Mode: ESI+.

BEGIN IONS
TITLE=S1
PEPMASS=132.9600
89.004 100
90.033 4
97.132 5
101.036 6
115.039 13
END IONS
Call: Likely inorganic or metal-containing ion. This scan alone may not settle the call. tR 3.5 min.

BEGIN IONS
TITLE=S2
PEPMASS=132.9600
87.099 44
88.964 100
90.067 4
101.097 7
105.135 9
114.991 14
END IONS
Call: Likely inorganic or metal-containing ion. This scan alone may not settle the call. tR 3.4 min.

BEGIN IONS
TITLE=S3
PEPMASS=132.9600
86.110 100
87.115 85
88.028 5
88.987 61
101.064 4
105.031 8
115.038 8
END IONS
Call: Likely inorganic or metal-containing ion. This scan alone may not settle the call. tR 3.5 min.

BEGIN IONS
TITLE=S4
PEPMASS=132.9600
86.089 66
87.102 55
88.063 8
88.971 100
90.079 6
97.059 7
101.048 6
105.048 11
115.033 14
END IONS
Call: Likely inorganic or metal-containing ion. This scan alone may not settle the call. tR 3.4 min.

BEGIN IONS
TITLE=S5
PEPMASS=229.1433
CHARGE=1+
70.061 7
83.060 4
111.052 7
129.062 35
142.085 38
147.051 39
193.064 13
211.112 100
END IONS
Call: Tentative composition C12H21O4+. This scan alone may not settle the call. Much of the strong signal is not assigned to this ion. tR 3.4 min.

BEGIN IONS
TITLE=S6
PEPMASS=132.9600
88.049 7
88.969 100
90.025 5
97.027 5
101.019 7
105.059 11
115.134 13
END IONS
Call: Likely inorganic or metal-containing ion. This scan alone may not settle the call. tR 3.4 min.

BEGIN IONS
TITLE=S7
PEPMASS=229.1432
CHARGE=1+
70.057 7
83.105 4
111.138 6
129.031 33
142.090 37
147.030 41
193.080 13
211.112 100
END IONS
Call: Tentative composition C12H21O4+. This scan alone may not settle the call. Much of the strong signal is not assigned to this ion. tR 3.4 min.

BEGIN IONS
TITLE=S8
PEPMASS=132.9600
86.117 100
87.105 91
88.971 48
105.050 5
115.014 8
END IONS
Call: Likely inorganic or metal-containing ion. This scan alone may not settle the call. tR 3.5 min.

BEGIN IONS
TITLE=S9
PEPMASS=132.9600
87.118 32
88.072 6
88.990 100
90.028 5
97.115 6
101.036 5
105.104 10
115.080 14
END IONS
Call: Likely inorganic or metal-containing ion. This scan alone may not settle the call. tR 3.4 min.

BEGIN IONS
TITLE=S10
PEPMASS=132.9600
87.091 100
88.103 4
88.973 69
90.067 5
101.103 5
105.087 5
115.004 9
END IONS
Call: Likely inorganic or metal-containing ion. This scan alone may not settle the call. tR 3.5 min.

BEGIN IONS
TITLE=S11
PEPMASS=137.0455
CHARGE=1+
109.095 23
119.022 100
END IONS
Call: Tentative composition C5H5N4O+. This scan alone may not settle the call. Much of the strong signal is not assigned to this ion. tR 3.5 min.

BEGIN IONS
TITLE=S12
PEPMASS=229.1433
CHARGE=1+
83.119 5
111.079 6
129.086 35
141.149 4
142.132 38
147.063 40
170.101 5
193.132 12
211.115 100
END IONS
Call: Tentative composition C12H21O4+. This scan alone may not settle the call. Much of the strong signal is not assigned to this ion. tR 3.4 min.

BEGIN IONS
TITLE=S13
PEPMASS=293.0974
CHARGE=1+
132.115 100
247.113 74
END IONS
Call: Likely metal adduct ion. This scan alone may not settle the call. tR 3.5 min.

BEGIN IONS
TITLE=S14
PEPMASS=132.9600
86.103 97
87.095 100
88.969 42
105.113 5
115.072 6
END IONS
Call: Likely inorganic or metal-containing ion. This scan alone may not settle the call. tR 3.5 min.

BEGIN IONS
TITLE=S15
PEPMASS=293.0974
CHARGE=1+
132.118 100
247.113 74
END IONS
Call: Likely metal adduct ion. This scan alone may not settle the call. tR 3.4 min.

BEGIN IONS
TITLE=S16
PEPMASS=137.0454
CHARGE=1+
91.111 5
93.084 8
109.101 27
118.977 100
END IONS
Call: Tentative composition C5H5N4O+. This scan alone may not settle the call. Much of the strong signal is not assigned to this ion. tR 3.5 min.

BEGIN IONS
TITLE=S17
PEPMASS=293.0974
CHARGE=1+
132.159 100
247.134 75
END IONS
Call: Tentative composition C10H17N2O8+. Another ion of the same compound would help confirm this. Much of the strong signal is not assigned to this ion. tR 3.5 min.

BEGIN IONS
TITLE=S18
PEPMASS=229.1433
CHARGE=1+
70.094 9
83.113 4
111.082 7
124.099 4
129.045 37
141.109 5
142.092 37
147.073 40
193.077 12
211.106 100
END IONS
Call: Tentative composition C12H21O4+. This scan alone may not settle the call. Much of the strong signal is not assigned to this ion. tR 3.4 min.

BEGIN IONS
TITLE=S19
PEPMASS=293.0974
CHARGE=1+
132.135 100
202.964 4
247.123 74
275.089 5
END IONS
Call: Tentative composition C10H17N2O8+. Another ion of the same compound would help confirm this. Much of the strong signal is not assigned to this ion. tR 3.5 min.

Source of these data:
Mass spectrometer: LTQ Orbitrap Velos (Thermo Scientific)
Sample: run type: pooled QC
Title: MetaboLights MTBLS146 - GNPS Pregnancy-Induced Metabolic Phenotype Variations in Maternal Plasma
